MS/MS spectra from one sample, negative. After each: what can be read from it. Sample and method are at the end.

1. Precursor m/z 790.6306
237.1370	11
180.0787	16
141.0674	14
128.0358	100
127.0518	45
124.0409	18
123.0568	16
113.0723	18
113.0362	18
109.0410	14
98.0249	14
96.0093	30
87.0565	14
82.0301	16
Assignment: No confident match or formula. The spectrum may be mixed. tR 9.7 min. Collision energy 40.

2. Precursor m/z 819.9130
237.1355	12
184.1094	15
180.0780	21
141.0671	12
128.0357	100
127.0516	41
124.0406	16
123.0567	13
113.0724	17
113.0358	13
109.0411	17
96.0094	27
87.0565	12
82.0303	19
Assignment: Not annotated. The spectrum may be mixed. tR 9.7 min. Collision energy 40.

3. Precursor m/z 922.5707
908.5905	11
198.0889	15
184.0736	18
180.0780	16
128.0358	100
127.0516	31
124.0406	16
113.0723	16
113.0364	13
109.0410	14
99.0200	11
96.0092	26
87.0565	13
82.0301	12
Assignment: No confident match or formula. The spectrum may be mixed. tR 9.7 min. Collision energy 40.

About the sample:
Source: Mus musculus
Instrument: Thermo Q Exactive HF hybrid Orbitrap
Preparation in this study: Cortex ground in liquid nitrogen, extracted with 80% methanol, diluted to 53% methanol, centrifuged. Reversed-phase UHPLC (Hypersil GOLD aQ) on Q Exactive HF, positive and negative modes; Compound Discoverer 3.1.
Material: anterior cingulate cortex
Genotype: FMR1 knockout
Sample metadata: chromatography: Reversed phase; Thermo Hypersil GOLD aQ (100 x 2.1mm,1.9um); treatment: KO; sample source: Anterior Cingulate Cortex
Title: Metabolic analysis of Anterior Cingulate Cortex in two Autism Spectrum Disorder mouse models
